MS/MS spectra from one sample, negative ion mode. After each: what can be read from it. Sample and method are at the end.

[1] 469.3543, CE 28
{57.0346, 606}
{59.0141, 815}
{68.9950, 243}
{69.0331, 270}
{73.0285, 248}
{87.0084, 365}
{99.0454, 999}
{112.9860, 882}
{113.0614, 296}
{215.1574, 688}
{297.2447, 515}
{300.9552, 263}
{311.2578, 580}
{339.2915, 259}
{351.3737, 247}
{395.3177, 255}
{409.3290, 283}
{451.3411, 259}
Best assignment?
Best ion formula, uncertain: C27H49O6-. A better scan would help confirm this. The spectrum may be mixed. Observed at 293 s.

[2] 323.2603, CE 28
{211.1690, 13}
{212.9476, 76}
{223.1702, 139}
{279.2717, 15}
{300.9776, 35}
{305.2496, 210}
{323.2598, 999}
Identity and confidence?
Tentatively the lipid FA 20:2;O (C20H36O3, [M-H]-). (p = 0.59). Observed at 287 s.
Annotated peaks: 323.2598 C20H35O3- precursor | 305.2496 C20H33O2- loss of H2O | 223.1702 C14H23O2-

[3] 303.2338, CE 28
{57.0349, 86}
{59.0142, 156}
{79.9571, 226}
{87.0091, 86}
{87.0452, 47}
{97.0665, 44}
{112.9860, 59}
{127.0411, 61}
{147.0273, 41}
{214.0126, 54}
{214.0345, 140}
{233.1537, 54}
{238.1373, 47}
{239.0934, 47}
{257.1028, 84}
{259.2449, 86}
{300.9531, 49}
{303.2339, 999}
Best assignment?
Ion formula C20H31O2-; adduct and structure open. A better scan would help confirm this. The spectrum may be mixed. Observed at 285 s.

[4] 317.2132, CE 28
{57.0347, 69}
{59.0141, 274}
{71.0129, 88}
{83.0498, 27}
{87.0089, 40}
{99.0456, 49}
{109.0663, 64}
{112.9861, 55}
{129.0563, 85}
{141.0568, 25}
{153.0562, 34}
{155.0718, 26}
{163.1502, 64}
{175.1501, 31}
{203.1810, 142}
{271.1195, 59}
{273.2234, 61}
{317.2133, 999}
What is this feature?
Tentatively the lipid FA 20:5;O (C20H30O3, [M-H]-). (p = 0.58) The spectrum may be mixed. Observed at 289 s.
Annotated peaks: 317.2133 C20H29O3- precursor | 273.2234 C19H29O- loss of CO2 | 203.1810 C15H23- | 175.1501 C13H19- | 163.1502 C12H19- | 155.0718 C8H11O3- | 153.0562 C8H9O3- | 141.0568 C7H9O3- | 129.0563 C6H9O3- | 109.0663 C7H9O- | 99.0456 C5H7O2- | 87.0089 C3H3O3- | 83.0498 C5H7O- | 59.0141 C2H3O2- | 57.0347 C3H5O-

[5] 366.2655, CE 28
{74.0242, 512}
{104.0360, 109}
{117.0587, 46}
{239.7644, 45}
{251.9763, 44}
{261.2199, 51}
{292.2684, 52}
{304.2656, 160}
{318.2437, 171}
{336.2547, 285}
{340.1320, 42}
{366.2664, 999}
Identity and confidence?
Tentatively the lipid FA 18:2 amide of serine (C21H37NO4, [M-H]-). (p = 0.59). Observed at 293 s.
Annotated peaks: 366.2664 C21H36NO4- precursor | 336.2547 C20H34NO3- loss of CH2O | 318.2437 C20H32NO2- loss of CH4O2 | 304.2656 C20H34NO- loss of CH2O3 | 104.0360 C3H6NO3- | 74.0242 C2H4NO2-

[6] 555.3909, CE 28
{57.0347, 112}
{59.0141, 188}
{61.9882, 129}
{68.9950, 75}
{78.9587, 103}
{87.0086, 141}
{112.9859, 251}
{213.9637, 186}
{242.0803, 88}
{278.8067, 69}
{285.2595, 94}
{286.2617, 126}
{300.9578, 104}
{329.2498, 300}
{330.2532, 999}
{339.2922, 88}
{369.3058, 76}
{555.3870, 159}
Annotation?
Best ion formula, uncertain: C31H55O8-. Another ion of the same compound would help confirm this. Observed at 287 s.

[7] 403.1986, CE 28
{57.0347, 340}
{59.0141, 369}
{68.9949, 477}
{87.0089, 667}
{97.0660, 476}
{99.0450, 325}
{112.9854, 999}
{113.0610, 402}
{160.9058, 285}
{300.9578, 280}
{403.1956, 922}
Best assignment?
Best ion formula, uncertain: C19H31O9-. This spectrum alone may not be enough to confirm it. (p = 0.74) The spectrum may be mixed. Observed at 288 s.
Annotated peaks: 403.1956 C19H31O9- precursor | 113.0610 C6H9O2- | 99.0450 C5H7O2- | 97.0660 C6H9O- | 87.0089 C3H3O3- | 59.0141 C2H3O2- | 57.0347 C3H5O-

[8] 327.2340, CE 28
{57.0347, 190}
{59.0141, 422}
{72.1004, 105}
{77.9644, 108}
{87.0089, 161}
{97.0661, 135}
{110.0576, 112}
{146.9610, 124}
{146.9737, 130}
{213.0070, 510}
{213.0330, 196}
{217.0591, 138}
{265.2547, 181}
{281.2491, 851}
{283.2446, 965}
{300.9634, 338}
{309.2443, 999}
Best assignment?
Best ion formula, uncertain: C22H31O2-. The spectrum may be mixed. Observed at 295 s.

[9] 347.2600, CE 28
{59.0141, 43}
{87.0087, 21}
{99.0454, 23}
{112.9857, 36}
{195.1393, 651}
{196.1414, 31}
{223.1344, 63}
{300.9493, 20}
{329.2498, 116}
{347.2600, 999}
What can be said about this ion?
Tentatively the lipid FA 22:4;O (C22H36O3, [M-H]-). (p = 0.54). Observed at 292 s.
Annotated peaks: 347.2600 C22H35O3- precursor | 329.2498 C22H33O2- loss of H2O | 223.1344 C13H19O3- | 195.1393 C12H19O2- | 59.0141 C2H3O2-

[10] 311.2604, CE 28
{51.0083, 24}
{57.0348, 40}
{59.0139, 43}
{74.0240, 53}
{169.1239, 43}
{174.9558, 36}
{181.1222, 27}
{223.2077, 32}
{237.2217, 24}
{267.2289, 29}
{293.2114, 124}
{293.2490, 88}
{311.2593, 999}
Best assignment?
Best ion formula, uncertain: C19H35O3-. (p = 0.70) The spectrum may be mixed. Observed at 294 s.
Structure candidates for C19H36O3 [M-H]-, most likely first: 4-oxononadecanoic acid, CCCCCCCCCCCCCCCC(=O)CCC(=O)O, p=0.05 | 12-oxononadecanoic acid, CCCCCCCC(=O)CCCCCCCCCCC(=O)O (in silico), p=0.03 | other, p=0.92
Annotated peaks: 311.2593 C19H35O3- precursor | 293.2490 C19H33O2- loss of H2O | 237.2217 C16H29O- loss of C3H6O2 | 223.2077 C15H27O- loss of C4H8O2 | 169.1239 C10H17O2- | 59.0139 C2H3O2- | 57.0348 C3H5O- | 51.0083 H3O3-

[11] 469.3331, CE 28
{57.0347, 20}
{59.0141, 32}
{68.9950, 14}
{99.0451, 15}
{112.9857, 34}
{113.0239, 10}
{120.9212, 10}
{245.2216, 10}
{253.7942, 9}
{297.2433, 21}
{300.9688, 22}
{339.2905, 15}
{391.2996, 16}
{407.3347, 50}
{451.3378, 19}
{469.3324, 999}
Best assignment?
Ion C30H45O4-, likely [M-H]- of C30H46O4; structure open. Observed at 290 s.

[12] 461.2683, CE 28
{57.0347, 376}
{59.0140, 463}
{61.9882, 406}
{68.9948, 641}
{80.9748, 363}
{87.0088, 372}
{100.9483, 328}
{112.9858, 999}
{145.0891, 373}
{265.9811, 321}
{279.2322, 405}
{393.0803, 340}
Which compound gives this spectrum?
Best ion formula, uncertain: C23H42O7P-. A better scan would help confirm this. Much of the strong signal is not assigned to this ion. The spectrum may be mixed. Observed at 286 s.

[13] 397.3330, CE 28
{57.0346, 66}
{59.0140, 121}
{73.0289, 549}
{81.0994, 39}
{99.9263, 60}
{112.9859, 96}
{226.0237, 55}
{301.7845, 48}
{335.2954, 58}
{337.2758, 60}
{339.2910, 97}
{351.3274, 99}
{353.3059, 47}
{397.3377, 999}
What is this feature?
Ranked ion formulas (unconfirmed): C24H45O4-, score 0.96. Assuming C24H45O4-: fragments: 353.3059 C22H41O3-, 351.3274 C23H43O2-, 339.2910 C21H39O3-, 337.2758 C21H37O3-, 335.2954 C22H39O2-, 73.0289 C3H5O2-, 59.0140 C2H3O2-, 57.0346 C3H5O-. The spectrum may be mixed. Observed at 285 s.

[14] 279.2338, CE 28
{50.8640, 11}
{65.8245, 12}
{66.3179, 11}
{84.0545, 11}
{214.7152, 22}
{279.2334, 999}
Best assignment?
Best ion formula, uncertain: C18H31O2-. A better scan would help confirm this. Observed at 288 s.

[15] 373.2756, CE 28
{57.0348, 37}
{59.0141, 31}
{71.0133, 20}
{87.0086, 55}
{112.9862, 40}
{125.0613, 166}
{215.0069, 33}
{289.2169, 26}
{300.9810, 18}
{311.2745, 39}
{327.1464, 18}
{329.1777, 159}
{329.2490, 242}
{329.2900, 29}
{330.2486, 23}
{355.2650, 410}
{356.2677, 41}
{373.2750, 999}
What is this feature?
Best ion formula, uncertain: C24H37O3-. (p = 0.66). Observed at 296 s.
Annotated peaks: 373.2750 C24H37O3- precursor | 355.2650 C24H35O2- loss of H2O | 329.2490 C22H33O2- loss of C2H4O | 311.2745 C23H35- loss of CH2O3 | 289.2169 C19H29O2- loss of C5H8O | 125.0613 C7H9O2- | 87.0086 C3H3O3- | 71.0133 C3H3O2- | 59.0141 C2H3O2- | 57.0348 C3H5O-

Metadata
Source: Mus musculus
Acquired on: Thermo Q Exactive HF hybrid Orbitrap
Medium: standard chow diet
Material: liver
Study: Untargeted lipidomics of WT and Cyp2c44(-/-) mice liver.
